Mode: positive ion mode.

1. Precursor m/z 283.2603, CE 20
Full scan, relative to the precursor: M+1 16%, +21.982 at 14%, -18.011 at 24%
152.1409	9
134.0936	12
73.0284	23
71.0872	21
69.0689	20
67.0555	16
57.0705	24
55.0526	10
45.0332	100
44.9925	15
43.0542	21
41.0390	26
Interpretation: Likely formula C18H34O2 ([M+H]+, ion C18H35O2+). Likely class: Fatty Acyls. Estimated probability 0.71. Observed at 27.8 min.
Assigned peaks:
m/z 41.0390 C3H5+
m/z 43.0542 C3H7+
m/z 45.0332 C2H5O+
m/z 69.0689 C5H9+
m/z 73.0284 C3H5O2+

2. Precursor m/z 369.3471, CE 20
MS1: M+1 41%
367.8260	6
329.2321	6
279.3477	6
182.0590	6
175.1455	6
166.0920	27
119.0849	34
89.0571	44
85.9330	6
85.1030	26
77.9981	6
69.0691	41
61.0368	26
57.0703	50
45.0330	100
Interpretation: Small ions: 119.0849 C9H11+, 69.0691 C5H9+, 45.0330 C2H5O+. Observed at 27.7 min.

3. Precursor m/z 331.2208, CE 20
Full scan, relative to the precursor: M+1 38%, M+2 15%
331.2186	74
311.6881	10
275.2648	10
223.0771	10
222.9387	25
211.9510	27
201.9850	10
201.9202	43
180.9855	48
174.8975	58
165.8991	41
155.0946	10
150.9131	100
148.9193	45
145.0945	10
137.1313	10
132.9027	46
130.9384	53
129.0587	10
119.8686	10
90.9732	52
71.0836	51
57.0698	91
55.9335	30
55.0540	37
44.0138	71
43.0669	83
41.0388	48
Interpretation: Small ions: 137.1313 C10H17+, 57.0698 C4H9+, 55.0540 C4H7+, 41.0388 C3H5+. Observed at 27.7 min.

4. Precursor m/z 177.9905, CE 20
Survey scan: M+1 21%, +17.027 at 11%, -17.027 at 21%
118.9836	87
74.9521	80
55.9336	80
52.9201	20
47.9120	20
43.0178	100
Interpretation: Reads as inorganic or metal-containing ion. Estimated probability 0.65. Observed at 27.8 min.

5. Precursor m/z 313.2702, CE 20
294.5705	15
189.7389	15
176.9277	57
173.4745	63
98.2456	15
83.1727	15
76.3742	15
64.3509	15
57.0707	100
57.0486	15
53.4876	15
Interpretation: Composition C19H37O3+; not identified further. A better scan would help confirm this. Some main peaks are unassigned, so the spectrum may be mixed. The spectrum may be mixed. Observed at 27.7 min.

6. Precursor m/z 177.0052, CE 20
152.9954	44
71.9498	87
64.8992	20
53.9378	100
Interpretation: Reads as inorganic or metal-containing ion. Estimated probability 0.65. The spectrum may be mixed. Observed at 27.8 min.

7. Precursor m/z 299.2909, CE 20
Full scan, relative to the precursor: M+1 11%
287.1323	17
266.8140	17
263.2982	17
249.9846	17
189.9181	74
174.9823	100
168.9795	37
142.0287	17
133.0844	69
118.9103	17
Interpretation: Composition C19H39O2+; not identified further. A better scan would help confirm this. Some main peaks are unassigned, so the spectrum may be mixed. Observed at 28.0 min.

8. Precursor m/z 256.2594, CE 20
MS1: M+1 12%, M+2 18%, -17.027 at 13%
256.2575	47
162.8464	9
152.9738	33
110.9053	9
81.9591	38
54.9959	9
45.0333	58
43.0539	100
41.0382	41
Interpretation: Small ions: 45.0333 C2H5O+, 43.0539 C3H7+, 41.0382 C3H5+. Observed at 27.8 min.

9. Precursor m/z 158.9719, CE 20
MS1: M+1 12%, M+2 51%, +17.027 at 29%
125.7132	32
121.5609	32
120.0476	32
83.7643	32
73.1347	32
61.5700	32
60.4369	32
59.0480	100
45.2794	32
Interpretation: Reads as inorganic or metal-containing ion. A better scan would help confirm this. Estimated probability 0.78. Observed at 27.9 min.

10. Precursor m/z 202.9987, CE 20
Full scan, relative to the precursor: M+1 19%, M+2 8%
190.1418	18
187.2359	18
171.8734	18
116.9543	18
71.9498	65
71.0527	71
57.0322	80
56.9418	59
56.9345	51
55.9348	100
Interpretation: Reads as inorganic or metal-containing ion. Estimated probability 0.65. Observed at 27.8 min.

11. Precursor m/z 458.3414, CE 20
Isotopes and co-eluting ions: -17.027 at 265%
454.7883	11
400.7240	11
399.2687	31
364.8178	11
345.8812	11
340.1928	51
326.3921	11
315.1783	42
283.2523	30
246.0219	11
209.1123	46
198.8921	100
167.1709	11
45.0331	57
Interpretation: Losses from the precursor: C3H9N to 399.2687. Small ions: 45.0331 C2H5O+. Observed at 27.9 min.

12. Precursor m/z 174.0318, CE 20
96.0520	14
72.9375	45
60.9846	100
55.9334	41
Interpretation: Reads as inorganic or metal-containing ion. Estimated probability 0.65. Observed at 27.8 min.

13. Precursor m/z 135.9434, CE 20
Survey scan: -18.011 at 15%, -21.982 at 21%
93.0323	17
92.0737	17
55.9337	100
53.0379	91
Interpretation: Reads as inorganic or metal-containing ion. A better scan would help confirm this. Estimated probability 0.69. Observed at 27.9 min.

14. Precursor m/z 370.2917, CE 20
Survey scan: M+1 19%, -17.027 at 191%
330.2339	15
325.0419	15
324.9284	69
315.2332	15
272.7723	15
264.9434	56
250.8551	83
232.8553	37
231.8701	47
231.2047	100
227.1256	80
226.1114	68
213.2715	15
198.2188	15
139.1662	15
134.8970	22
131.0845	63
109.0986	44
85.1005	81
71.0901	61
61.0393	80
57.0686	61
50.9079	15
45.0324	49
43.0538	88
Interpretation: Ion formula probably C21H40NO4+. Some main peaks are unassigned, so the spectrum may be mixed. Observed at 27.8 min.

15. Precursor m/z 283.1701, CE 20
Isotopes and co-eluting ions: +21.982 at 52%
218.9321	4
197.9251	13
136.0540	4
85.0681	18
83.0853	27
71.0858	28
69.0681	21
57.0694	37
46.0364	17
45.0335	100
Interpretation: Tentative formulas, best first: C16H27O2S+ (score 0.51, explains 49%). Top candidate: [M+H]+ of C16H26O2S. Under C16H27O2S+: main product ions: 83.0853 C6H11+, 71.0858 C5H11+, 57.0694 C4H9+, 45.0335 C2H5O+. Observed at 27.8 min.

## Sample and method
Organism: Homo sapiens
MS platform: Bruker TIMS tof MS
Extract: FASP residue (concentrate)
Material: urine
This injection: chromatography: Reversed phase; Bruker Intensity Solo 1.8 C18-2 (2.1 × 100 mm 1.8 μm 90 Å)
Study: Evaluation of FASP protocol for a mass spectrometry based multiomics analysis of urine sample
